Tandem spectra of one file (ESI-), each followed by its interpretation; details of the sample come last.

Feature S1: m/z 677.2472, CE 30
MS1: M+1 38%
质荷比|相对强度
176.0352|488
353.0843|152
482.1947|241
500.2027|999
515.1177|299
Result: Candidate ion formulas, none certain: C34H37N4O11- (100% of fragment height). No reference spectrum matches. tR 4.6 min.

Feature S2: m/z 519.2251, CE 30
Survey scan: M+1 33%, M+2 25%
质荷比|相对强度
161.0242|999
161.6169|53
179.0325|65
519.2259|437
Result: Tentative composition C27H35O10-. tR 4.6 min.
Assigned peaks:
- 519.2259: C27H35O10- precursor
- 161.0242: C9H5O3-

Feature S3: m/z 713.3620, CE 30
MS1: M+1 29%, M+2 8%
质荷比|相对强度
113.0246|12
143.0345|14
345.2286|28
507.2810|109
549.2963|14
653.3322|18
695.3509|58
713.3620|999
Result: Likely formula C32H58O17 ([M-H]-, ion C32H57O17-). This scan alone may not settle the call. tR 4.6 min.
Assigned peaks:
- 713.3620: C32H57O17- precursor
- 695.3509: C32H55O16- (H2O lost)
- 507.2810: C24H43O11-
- 345.2286: C18H33O6-
- 143.0345: C6H7O4-
- 113.0246: C5H5O3-
Candidates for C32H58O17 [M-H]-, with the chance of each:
- CCCC(CCCCCCCCCC(=O)O)OC1OC(CO)C(O)C(O)C1OC1OC(CO)C(O)C(O)C1OC1OC(C)C(O)C(O)C1O 0.39
- CCCC(CCCCCCCC(O)CC(=O)O)OC1OC(C)C(O)C(O)C1OC1OC(CO)C(O)C(O)C1OC1OC(C)C(O)C(O)C1O 0.14
- other 0.47

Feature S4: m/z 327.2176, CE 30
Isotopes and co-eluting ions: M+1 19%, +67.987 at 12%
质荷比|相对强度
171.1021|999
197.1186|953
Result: Likely formula C18H32O5 ([M-H]-, ion C18H31O5-). This scan alone may not settle the call. tR 4.7 min.
Assigned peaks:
- 197.1186: C11H17O3- (C7H14O2 lost)
- 171.1021: C9H15O3- (C9H16O2 lost)

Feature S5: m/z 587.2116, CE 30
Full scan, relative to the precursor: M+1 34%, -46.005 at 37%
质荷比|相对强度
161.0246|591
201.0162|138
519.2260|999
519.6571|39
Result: Tentative composition C28H36NaO12-. This ion alone may not settle the call. tR 4.7 min.

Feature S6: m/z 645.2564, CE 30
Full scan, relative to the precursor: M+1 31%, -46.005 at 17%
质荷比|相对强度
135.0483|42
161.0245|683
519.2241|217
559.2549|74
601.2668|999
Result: Tentative composition C33H41O13-. tR 4.7 min.
Assigned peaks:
- 601.2668: C32H41O11- (CO2 lost)
- 559.2549: C30H39O10- (C3H2O3 lost)
- 519.2241: C27H35O10- (C6H6O3 lost)
- 161.0245: C9H5O3-

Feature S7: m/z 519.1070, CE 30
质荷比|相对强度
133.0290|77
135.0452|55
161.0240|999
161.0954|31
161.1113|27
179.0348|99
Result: Candidate ion formulas, none certain: C14H23N4O17- (93% of fragment height). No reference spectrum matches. The spectrum may be mixed. tR 4.7 min.

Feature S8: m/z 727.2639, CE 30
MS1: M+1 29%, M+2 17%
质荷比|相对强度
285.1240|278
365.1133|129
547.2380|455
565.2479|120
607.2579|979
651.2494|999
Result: Candidate ion formulas, none certain: C38H39N4O11- (100% of fragment height). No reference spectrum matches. tR 4.7 min.

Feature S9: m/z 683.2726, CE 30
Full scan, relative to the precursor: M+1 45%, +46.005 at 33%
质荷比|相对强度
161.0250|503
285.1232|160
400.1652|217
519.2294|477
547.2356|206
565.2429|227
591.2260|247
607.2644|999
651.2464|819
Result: Neutral losses: CH4O to 651.2464. Candidate ion formulas, none certain: C37H39N4O9- (100% of fragment height). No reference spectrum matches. tR 4.7 min.

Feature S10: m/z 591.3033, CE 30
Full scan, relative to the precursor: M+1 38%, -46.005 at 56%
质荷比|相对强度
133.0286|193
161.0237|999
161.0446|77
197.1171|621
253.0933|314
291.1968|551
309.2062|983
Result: Tentative composition C28H47O13-. tR 4.8 min.
Assigned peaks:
- 309.2062: C18H29O4-
- 291.1968: C18H27O3-
- 253.0933: C9H17O8-
- 161.0446: C6H9O5-
- 161.0237: C9H5O3-
- 133.0286: C8H5O2-

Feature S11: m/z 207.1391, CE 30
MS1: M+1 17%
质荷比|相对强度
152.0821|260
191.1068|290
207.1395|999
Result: Tentative composition C13H19O2-. tR 4.8 min.
Assigned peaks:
- 207.1395: C13H19O2- precursor
- 191.1068: C12H15O2- (CH4 lost)
Candidates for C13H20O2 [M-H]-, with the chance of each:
- CC(C)=CCC1=C(O)CC(C)(C)CC1=O (in silico) 0.04
- 2,2,7,7-tetramethyl-3,4,6,8-tetrahydrochromen-5-one, CC1(C)CC(=O)C2=C(C1)OC(C)(C)CC2 0.03
- 5,5-dimethyl-4-(3-methylbut-2-enyl)cyclohexane-1,3-dione, CC(C)=CCC1C(=O)CC(=O)CC1(C)C 0.03
- other 0.90

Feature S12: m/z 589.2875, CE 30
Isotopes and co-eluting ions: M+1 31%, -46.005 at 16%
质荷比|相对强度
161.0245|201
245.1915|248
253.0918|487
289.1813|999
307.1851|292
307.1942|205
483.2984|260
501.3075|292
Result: Tentative composition C28H45O13-. tR 4.8 min.
Assigned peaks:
- 501.3075: C26H45O9- (C2O4 lost)
- 289.1813: C18H25O3-
- 253.0918: C9H17O8-
- 245.1915: C17H25O-
- 161.0245: C9H5O3-

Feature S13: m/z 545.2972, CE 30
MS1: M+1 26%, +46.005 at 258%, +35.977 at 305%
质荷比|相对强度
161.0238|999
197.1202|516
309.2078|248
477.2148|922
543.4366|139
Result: Tentative composition C27H45O11-. This ion alone may not settle the call. tR 4.8 min.

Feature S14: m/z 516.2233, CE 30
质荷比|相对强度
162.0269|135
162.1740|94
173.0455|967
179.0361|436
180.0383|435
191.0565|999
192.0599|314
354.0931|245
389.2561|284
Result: Likely multiply charged ion. This ion alone may not settle the call. The spectrum may be mixed. tR 4.8 min.

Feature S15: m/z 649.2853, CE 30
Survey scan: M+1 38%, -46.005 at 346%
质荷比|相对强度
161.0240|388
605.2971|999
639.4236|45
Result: Tentative composition C33H45O13-. This scan alone may not settle the call. tR 4.9 min.
Assigned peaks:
- 605.2971: C32H45O11- (CO2 lost)
- 161.0240: C9H5O3-

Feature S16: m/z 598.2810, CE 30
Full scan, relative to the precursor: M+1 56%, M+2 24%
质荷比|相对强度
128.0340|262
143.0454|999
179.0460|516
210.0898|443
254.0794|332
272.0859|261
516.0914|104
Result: Tentative composition C28H44N3O9S-. Likely class: Carboxylic acids and derivatives. tR 4.9 min.
Assigned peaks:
- 272.0859: C14H14N3OS-
- 254.0794: C12H14O6-•
- 210.0898: C11H14O4-•
- 179.0460: C8H7N2O3-
- 143.0454: C5H7N2O3-

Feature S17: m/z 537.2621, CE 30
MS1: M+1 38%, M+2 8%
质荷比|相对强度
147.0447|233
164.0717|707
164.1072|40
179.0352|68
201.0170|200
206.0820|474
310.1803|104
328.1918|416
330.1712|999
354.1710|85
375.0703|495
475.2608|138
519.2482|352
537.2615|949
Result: Likely formula C30H38N2O7 ([M-H]-, ion C30H37N2O7-). tR 4.9 min.
Assigned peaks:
- 537.2615: C30H37N2O7- precursor
- 519.2482: C30H35N2O6- (H2O lost)
- 475.2608: C29H35N2O4- (CH2O3 lost)
- 354.1710: C21H24NO4- (C9H13NO3 lost)
- 330.1712: C19H24NO4-
- 328.1918: C20H26NO3-
- 310.1803: C20H24NO2-
- 206.0820: C11H12NO3-
- 179.0352: C9H7O4-
- 164.1072: C10H14NO-
- 164.0717: C9H10NO2-
- 147.0447: C9H7O2-

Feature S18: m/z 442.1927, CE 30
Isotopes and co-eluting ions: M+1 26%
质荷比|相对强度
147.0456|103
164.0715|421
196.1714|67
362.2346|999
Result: Likely formula C21H33NO7S ([M-H]-, ion C21H32NO7S-). Likely class: Carboxylic acids and derivatives. tR 4.9 min.
Assigned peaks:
- 362.2346: C21H32NO4- (SO3 lost)
- 196.1714: C12H22NO-
- 164.0715: C9H10NO2-
- 147.0456: C9H7O2-
Candidates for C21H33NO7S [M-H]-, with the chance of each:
- O=C(CCCCCCCCCCCOS(=O)(=O)O)NC(Cc1ccccc1)C(=O)O (in silico) 0.21
- other 0.79

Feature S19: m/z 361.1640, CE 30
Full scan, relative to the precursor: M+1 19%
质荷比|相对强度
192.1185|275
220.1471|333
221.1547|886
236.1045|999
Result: [M-H+HCOONa]- of C17H26O4; best candidate, uncertain: CC(C)(C)C1=CC(O)(CCC(=O)O)C=C(C(C)(C)C)C1=O. This ion alone may not settle the call. tR 4.9 min.
Assigned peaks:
- 236.1045: C13H16O4-•
- 221.1547: C14H21O2- (C4H5NaO4 lost)
- 220.1471: C14H20O2-•

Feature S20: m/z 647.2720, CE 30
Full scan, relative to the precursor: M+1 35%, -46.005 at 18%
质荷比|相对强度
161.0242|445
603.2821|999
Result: The ion is C33H43O13-. tR 4.9 min.
Assigned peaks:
- 603.2821: C32H43O11- (CO2 lost)
- 161.0242: C9H5O3-

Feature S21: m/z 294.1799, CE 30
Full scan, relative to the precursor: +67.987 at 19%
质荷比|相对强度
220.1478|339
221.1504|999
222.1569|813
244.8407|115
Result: The ion is C17H25O4-. The selected precursor is its M+1 isotope peak. tR 4.9 min.

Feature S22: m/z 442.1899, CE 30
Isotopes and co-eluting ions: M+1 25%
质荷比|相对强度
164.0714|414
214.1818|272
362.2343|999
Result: Likely formula C21H33NO7S ([M-H]-, ion C21H32NO7S-). Likely class: Carboxylic acids and derivatives. tR 5.0 min.
Assigned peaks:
- 362.2343: C21H32NO4- (SO3 lost)
- 214.1818: C12H24NO2-
- 164.0714: C9H10NO2-
Candidates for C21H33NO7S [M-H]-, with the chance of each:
- O=C(CCCCCCCCCCCOS(=O)(=O)O)NC(Cc1ccccc1)C(=O)O (in silico) 0.21
- other 0.79

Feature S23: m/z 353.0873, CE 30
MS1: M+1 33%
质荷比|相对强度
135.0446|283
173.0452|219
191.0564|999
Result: Chlorogenic Acid, O=C(C=Cc1ccc(O)c(O)c1)OC1CC(O)(C(=O)O)CC(O)C1O or a close isomer (C16H18O9, [M-H]-). Likely class: Organooxygen compounds. tR 5.0 min.
Assigned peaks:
- 191.0564: C7H11O6- (C9H6O3 lost)
- 173.0452: C7H9O5- (C9H8O4 lost)
- 135.0446: C8H7O2-
Candidates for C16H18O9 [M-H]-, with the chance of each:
- Chlorogenic Acid, O=C(C=Cc1ccc(O)c(O)c1)OC1CC(O)(C(=O)O)CC(O)C1O 0.43
- other 0.57

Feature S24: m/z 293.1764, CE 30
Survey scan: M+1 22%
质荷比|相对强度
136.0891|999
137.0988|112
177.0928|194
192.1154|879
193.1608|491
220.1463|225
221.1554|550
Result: [M-H]- of C17H26O4; best candidate, uncertain: CC(C)(C)C1=CC(O)(CCC(=O)O)C=C(C(C)(C)C)C1=O. Likely class: Prenol lipids. tR 5.0 min.
Assigned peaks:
- 221.1554: C14H21O2- (C3H4O2 lost)
- 220.1463: C14H20O2-•
- 192.1154: C12H16O2-•
- 177.0928: C11H13O2- (C6H12O2 lost)
- 136.0891: C9H12O-•
Candidates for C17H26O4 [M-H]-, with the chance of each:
- CC(C)(C)C1=CC(O)(CCC(=O)O)C=C(C(C)(C)C)C1=O 0.62
- 2-(3,5-ditert-butyl-4-hydroxyphenoxy)propanoic acid, CC(Oc1cc(C(C)(C)C)c(O)c(C(C)(C)C)c1)C(=O)O 0.07
- other 0.31

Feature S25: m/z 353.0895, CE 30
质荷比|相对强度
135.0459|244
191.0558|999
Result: The ion is C16H17O9-. Likely class: Organooxygen compounds. Possibly formed in the source. tR 5.0 min.
Assigned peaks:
- 191.0558: C7H11O6- (C9H6O3 lost)
- 135.0459: C8H7O2-

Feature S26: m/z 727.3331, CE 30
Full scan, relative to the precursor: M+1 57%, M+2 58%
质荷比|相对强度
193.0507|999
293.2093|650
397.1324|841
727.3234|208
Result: Tentative composition C39H51O13-. This scan alone may not settle the call. tR 5.0 min.

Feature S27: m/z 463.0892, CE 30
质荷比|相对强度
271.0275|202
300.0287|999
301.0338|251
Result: The ion is C21H19O12-. tR 5.1 min.

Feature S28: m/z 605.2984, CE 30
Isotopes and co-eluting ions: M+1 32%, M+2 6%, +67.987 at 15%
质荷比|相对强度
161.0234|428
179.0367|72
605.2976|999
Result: Tentative composition C32H45O11-. This scan alone may not settle the call. tR 5.1 min.
Assigned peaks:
- 605.2976: C32H45O11- precursor
- 161.0234: C9H5O3-

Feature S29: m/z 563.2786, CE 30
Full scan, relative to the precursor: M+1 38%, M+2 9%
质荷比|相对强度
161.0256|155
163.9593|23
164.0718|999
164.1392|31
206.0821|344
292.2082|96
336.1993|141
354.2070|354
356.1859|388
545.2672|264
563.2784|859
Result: Tentative composition C32H39N2O7-. tR 5.1 min.
Assigned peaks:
- 563.2784: C32H39N2O7- precursor
- 545.2672: C32H37N2O6- (H2O lost)
- 356.1859: C21H26NO4-
- 354.2070: C22H28NO3-
- 206.0821: C11H12NO3-
- 164.0718: C9H10NO2-

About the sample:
Source: Ipomoea batatas
MS platform: Shimadzu LCMS-9030
Preparation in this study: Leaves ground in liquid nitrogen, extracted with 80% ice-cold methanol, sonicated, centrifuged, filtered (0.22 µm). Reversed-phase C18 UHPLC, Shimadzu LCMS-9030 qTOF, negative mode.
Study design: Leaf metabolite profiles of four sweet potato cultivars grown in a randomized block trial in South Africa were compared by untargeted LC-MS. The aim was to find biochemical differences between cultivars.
Extract: 80% methanol
Method: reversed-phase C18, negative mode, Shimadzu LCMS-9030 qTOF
Material: leaves
Strain: Blesbok
Data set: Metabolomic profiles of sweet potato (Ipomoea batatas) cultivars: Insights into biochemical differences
